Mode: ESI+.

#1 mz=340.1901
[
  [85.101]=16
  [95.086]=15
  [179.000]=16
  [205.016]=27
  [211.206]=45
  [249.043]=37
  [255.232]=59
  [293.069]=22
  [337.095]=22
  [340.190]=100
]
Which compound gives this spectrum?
No formula scored well. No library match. tR 413 s.

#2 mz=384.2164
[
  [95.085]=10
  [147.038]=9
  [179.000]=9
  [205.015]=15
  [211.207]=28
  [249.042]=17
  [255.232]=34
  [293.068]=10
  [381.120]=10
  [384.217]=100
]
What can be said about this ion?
No formula scored well. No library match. tR 413 s.

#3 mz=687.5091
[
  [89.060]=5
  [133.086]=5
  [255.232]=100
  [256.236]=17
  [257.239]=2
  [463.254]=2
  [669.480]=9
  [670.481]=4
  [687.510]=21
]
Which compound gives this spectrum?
Ion formula probably C35H73O12+. Class: Organooxygen compounds. What was isolated is the M+2 isotope of that ion. Estimated probability 0.72. tR 413 s.

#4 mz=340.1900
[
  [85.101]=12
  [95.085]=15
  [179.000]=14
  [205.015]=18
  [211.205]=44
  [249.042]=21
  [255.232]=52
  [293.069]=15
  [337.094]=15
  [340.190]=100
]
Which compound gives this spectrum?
No formula scored well. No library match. tR 413 s.

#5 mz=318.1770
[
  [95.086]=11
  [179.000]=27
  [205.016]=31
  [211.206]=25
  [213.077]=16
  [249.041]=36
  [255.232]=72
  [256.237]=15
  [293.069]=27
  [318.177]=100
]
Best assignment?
No formula scored well. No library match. tR 414 s.

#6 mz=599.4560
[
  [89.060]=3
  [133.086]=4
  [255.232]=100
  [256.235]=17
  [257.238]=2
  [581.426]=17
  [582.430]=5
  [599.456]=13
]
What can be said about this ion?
Ion formula probably C31H65O10+. What was isolated is the M+2 isotope of that ion. Estimated probability 0.71. tR 414 s.

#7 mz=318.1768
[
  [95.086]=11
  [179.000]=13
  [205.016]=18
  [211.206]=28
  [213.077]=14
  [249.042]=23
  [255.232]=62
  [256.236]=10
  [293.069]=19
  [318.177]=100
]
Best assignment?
No formula scored well. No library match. tR 415 s.

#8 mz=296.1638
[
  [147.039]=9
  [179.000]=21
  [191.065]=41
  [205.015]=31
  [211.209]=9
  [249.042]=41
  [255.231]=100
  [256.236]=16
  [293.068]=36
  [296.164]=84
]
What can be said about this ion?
No formula scored well. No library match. tR 415 s.

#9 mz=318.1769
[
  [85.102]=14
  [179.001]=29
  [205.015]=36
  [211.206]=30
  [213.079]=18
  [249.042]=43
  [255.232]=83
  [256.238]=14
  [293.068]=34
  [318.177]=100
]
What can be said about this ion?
No formula scored well. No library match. tR 416 s.

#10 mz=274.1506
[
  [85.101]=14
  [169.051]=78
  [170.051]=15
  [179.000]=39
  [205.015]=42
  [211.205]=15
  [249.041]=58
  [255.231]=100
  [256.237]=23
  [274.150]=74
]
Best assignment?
No formula scored well. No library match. tR 417 s.

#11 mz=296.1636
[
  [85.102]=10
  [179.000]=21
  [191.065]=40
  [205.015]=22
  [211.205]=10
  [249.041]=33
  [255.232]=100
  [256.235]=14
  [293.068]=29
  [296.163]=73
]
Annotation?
No formula scored well. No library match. tR 417 s.

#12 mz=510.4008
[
  [133.087]=2
  [255.232]=100 C16H31O2+
  [256.236]=19
  [257.239]=2
  [447.076]=3
  [465.089]=6
  [493.374]=13 C26H53O8+ (NH3 lost)
  [494.377]=4
  [510.401]=10 precursor
]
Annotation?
Tentatively CCCCCCCCCCCCCC(=O)OCCOCCOCCOCCOCCOCCO or a related isomer (C26H52O8, [M+NH4]+). Estimated probability 0.60. tR 418 s.
Candidates for C26H52O8 [M+NH4]+, with the chance of each: CCCCCCCCCCCCCC(=O)OCCOCCOCCOCCOCCOCCO, p=60%; other, p=40%

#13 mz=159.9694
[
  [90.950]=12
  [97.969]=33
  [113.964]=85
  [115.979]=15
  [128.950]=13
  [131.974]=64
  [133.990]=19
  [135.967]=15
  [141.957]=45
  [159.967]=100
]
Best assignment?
Neutral losses: CO to 131.974, CO2 to 115.979, CH2O2 to 113.964. No formula scored well. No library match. tR 420 s.

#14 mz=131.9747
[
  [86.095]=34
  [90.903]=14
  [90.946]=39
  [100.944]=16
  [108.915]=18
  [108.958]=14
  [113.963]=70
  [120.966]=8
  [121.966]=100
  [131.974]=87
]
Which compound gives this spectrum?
Likely inorganic or metal-containing ion. Estimated probability 0.80. tR 421 s.

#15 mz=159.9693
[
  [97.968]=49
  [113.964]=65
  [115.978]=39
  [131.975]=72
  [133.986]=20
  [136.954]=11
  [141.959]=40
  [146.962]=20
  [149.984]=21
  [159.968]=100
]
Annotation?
Likely inorganic or metal-containing ion. Estimated probability 0.80. tR 421 s.

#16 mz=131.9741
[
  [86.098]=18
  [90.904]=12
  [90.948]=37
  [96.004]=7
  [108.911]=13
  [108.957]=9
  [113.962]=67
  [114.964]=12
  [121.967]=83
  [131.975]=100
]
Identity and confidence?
Likely inorganic or metal-containing ion. Estimated probability 0.80. tR 422 s.

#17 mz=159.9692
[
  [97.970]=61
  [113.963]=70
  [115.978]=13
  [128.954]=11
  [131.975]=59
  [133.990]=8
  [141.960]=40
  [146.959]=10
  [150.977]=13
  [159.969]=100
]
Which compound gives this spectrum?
Likely inorganic or metal-containing ion. Estimated probability 0.80. tR 422 s.

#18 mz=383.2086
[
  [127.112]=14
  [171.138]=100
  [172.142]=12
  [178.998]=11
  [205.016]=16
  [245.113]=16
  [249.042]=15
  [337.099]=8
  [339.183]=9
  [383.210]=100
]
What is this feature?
No formula scored well. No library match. tR 423 s.

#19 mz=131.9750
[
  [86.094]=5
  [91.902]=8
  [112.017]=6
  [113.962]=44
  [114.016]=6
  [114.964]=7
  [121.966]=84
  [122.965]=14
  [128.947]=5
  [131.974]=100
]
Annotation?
Likely inorganic or metal-containing ion. Estimated probability 0.80. tR 423 s.

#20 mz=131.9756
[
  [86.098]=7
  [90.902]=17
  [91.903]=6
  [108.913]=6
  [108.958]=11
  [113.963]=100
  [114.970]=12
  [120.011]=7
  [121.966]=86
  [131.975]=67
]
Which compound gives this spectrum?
Likely inorganic or metal-containing ion. Estimated probability 0.80. tR 424 s.

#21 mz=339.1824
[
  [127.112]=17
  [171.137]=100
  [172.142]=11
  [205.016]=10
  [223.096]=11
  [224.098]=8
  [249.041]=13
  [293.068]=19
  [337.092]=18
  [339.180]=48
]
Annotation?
No formula scored well. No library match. tR 430 s.

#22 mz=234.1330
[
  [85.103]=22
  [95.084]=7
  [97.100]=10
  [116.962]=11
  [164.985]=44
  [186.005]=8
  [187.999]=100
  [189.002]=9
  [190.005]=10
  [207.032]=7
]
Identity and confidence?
No formula scored well. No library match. tR 432 s.

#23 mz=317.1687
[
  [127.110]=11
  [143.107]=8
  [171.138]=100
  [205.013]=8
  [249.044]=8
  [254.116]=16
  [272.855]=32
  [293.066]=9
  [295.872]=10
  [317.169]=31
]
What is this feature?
No formula scored well. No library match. tR 432 s.

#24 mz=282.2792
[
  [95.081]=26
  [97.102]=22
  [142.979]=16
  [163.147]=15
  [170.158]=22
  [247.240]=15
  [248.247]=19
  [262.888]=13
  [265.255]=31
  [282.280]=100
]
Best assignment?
Ion formula probably C18H36NO+. Much of the strong signal is not assigned to this ion. tR 432 s.

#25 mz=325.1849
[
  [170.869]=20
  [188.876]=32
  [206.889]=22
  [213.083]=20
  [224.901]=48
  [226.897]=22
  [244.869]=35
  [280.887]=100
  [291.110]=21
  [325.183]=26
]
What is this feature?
No formula scored well. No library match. tR 434 s.

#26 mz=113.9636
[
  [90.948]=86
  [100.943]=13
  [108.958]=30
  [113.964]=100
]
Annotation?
Likely inorganic or metal-containing ion. Estimated probability 0.80. tR 436 s.

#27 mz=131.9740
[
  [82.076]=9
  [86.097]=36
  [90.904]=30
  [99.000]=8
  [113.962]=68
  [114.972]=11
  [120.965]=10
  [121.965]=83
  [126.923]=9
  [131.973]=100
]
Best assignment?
Likely inorganic or metal-containing ion. Estimated probability 0.80. tR 436 s.

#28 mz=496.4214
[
  [89.060]=49
  [133.086]=25
  [147.118]=16
  [196.172]=15
  [283.175]=24 C12H27O7+
  [349.169]=17
  [373.688]=18
  [479.394]=100 C26H55O7+ (NH3 lost)
  [480.396]=23
  [496.422]=32 precursor
]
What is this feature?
Ion formula probably C26H58NO7+. Estimated probability 0.58. tR 437 s.
Candidates for C26H54O7 [M+NH4]+, with the chance of each: 3,6,9,12,15,18-Hexaoxadotriacontan-1-ol, CCCCCCCCCCCCCCOCCOCCOCCOCCOCCOCCO, p=20%; other, p=80%

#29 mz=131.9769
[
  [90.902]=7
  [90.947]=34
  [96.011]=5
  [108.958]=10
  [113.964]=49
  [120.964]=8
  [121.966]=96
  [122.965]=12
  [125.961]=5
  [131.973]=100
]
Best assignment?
Likely inorganic or metal-containing ion. Estimated probability 0.80. tR 438 s.

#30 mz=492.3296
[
  [89.060]=12
  [95.085]=4 C7H11+
  [196.174]=5
  [210.118]=4
  [239.239]=7
  [255.232]=9 C16H31O2+
  [283.264]=100 C18H35O2+
  [284.269]=15
  [445.258]=5
  [489.288]=8
]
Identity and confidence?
Ion formula probably C28H46NO6+. A better scan would help confirm this. Estimated probability 0.65. tR 440 s.

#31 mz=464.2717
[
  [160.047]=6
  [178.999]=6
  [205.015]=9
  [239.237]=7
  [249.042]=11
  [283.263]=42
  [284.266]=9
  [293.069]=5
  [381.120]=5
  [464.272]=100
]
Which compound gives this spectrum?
No formula scored well. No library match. tR 442 s.

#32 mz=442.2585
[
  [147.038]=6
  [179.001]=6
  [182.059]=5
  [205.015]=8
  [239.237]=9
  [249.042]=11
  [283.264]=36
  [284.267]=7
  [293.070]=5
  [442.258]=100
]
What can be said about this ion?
No formula scored well. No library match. tR 443 s.

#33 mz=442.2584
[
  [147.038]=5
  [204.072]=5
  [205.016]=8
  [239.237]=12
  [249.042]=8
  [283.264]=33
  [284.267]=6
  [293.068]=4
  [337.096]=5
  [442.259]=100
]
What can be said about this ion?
No formula scored well. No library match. tR 444 s.

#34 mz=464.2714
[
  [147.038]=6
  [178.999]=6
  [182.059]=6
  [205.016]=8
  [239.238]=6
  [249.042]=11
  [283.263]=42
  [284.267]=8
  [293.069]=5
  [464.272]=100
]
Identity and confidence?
No formula scored well. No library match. tR 444 s.

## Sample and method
Organism: Homo sapiens
MS platform: maXis
Study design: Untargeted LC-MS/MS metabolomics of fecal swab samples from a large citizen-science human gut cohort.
Material: feces
Extract: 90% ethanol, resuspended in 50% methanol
Data set: AmericanGut3K dataset
